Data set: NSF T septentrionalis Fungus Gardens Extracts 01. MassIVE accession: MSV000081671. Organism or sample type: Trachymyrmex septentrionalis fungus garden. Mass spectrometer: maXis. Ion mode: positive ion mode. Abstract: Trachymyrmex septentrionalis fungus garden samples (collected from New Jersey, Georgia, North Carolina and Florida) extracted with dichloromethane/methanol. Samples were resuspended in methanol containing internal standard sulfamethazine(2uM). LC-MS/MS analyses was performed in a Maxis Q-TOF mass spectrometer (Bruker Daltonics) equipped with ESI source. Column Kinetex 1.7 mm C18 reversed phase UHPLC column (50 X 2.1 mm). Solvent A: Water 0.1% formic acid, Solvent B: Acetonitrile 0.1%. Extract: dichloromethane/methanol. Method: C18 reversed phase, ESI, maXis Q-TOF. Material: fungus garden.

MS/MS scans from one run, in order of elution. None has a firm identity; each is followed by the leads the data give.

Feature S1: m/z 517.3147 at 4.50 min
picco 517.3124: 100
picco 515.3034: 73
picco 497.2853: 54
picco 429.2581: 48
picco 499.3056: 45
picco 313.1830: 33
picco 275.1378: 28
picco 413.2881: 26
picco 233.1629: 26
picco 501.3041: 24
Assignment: Losses from the precursor: H2O to 499.3056. The ion is C30H45O7+. This scan alone may not settle the call.

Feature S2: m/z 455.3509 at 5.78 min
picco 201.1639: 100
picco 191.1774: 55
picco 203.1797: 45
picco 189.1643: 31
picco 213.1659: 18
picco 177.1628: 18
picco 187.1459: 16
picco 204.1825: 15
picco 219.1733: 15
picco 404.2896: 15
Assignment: Fragment formulas: 203.1797 C15H23+, 201.1639 C15H21+. The ion is C30H47O3+.

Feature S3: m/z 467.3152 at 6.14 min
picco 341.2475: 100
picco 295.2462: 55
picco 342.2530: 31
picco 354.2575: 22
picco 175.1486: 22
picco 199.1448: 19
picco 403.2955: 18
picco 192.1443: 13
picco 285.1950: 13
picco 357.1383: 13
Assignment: Best ion formula, uncertain: C30H43O4+.

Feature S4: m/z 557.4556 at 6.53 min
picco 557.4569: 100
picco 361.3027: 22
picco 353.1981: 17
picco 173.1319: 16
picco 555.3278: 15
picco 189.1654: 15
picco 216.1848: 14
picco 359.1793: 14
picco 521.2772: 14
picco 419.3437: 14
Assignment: Best ion formula, uncertain: C36H61O4+. Much of the strong signal is not assigned to this ion.

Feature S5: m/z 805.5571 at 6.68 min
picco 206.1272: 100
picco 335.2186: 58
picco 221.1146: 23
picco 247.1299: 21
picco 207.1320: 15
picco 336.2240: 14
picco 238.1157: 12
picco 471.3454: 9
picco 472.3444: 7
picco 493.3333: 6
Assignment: Tentatively the lipid PC O-36:5;O (C44H80NO8P, [M+Na]+). The selected precursor is its M+1 isotope peak.

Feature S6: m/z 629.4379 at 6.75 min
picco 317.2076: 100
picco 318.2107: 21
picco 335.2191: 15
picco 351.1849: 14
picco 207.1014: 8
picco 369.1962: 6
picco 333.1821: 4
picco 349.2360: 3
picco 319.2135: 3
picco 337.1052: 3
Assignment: Best ion formula, uncertain: C36H62NaO7+. Another ion of the same compound would help confirm this.

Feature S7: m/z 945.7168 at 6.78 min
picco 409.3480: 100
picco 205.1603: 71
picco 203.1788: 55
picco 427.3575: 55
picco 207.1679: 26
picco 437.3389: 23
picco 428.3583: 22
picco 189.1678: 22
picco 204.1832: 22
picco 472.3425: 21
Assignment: Best ion formula, uncertain: C60H97O8+. Another ion of the same compound would help confirm this.

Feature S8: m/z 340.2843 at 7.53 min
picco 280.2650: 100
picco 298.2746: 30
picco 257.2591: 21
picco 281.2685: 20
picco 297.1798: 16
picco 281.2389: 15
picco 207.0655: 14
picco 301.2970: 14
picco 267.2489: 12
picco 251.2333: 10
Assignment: Losses from the precursor: C2H2O to 298.2746. Best ion formula, uncertain: C20H38NO3+.

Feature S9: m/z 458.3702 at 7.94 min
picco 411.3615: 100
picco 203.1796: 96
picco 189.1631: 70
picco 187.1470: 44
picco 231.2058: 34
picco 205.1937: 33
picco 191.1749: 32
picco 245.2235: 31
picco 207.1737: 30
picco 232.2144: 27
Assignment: Best ion formula, uncertain: C30H49O3+. The selected precursor is its M+1 isotope peak.

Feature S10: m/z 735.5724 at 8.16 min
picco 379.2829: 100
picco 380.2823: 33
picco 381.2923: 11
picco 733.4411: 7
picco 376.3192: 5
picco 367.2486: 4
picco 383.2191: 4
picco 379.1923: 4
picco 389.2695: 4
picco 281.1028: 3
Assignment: Best ion formula, uncertain: C42H80NaO8+. Another ion of the same compound would help confirm this.

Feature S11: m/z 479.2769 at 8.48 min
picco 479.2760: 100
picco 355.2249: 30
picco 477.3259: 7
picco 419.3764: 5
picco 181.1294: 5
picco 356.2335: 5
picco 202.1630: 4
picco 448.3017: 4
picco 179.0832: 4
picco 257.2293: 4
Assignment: Best ion formula, uncertain: C28H40NaO5+.

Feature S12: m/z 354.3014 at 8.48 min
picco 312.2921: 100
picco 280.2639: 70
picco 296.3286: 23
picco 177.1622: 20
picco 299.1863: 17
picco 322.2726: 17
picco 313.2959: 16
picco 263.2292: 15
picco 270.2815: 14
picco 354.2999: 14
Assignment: Losses from the precursor: C2H2O to 312.2921. Best ion formula, uncertain: C21H40NO3+. This scan alone may not settle the call.

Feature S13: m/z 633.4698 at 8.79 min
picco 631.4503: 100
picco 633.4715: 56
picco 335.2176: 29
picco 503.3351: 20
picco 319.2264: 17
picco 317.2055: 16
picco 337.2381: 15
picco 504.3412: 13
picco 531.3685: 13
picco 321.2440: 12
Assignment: Best ion formula, uncertain: C36H66NaO7+. The call may need more than this one scan.

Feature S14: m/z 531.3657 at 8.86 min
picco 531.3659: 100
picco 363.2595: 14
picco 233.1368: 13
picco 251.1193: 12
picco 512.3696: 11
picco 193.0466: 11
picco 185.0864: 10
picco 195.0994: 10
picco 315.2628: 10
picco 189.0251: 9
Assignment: Best ion formula, uncertain: C30H52NaO6+. This scan alone may not settle the call.

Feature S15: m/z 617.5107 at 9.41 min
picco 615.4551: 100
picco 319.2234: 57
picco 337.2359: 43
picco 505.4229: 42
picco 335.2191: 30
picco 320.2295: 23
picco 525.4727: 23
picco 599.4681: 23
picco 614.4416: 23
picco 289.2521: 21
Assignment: Best ion formula, uncertain: C39H69O5+. This scan alone may not settle the call.

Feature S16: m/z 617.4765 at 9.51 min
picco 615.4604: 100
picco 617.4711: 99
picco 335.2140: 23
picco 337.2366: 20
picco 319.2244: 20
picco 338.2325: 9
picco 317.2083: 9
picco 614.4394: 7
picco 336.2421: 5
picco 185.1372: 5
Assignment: Best ion formula, uncertain: C36H66NaO6+. This scan alone may not settle the call.

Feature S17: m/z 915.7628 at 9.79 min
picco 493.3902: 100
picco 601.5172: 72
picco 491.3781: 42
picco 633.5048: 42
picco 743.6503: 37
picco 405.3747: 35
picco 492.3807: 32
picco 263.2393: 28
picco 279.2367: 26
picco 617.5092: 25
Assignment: Fragments: 601.5172 C39H69O4+, 493.3902 C30H53O5+. Best ion formula, uncertain: C57H103O8+.

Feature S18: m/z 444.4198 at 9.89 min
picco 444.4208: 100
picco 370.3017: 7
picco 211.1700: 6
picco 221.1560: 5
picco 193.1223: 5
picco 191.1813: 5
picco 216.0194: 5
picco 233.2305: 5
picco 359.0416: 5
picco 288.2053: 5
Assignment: Best ion formula, uncertain: C30H54NO+. This scan alone may not settle the call.

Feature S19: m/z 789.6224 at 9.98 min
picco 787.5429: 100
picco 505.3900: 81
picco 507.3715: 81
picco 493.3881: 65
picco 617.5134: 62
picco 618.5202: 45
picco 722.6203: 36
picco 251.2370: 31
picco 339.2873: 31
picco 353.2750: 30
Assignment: Main product ions: 505.3900 C31H53O5+, 493.3881 C30H53O5+. Best ion formula, uncertain: C48H85O8+.

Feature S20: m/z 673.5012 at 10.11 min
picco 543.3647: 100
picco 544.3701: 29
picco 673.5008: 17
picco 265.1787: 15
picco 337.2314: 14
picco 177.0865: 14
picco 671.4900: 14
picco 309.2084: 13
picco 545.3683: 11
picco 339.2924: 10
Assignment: Best ion formula, uncertain: C39H70NaO7+.

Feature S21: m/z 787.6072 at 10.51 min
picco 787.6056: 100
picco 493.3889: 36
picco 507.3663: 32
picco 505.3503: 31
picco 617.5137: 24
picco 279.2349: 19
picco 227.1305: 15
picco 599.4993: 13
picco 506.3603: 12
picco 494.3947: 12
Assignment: Best ion formula, uncertain: C44H85NO8P+. The selected precursor is its M+1 isotope peak.

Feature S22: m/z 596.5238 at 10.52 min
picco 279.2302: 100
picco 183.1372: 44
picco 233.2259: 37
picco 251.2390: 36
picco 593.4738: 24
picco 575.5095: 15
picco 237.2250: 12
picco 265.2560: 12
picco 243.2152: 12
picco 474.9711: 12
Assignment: Best ion formula, uncertain: C36H70NO5+.

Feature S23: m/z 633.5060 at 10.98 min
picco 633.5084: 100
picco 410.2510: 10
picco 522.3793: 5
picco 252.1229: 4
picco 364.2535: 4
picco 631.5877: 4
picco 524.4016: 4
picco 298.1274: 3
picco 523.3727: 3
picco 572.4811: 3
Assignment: Best ion formula, uncertain: C37H70NaO6+. Another ion of the same compound would help confirm this.

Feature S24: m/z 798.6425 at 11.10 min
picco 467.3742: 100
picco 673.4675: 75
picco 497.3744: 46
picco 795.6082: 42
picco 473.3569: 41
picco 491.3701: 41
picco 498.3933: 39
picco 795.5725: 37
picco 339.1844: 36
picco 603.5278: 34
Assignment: Best ion formula, uncertain: C46H88NO9+. This scan alone may not settle the call.

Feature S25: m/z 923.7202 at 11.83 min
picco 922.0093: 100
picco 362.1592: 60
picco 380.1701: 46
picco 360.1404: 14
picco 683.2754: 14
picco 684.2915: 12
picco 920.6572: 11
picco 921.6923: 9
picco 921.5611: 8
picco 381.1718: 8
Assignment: Best ion formula, uncertain: C53H100N2O8P+.
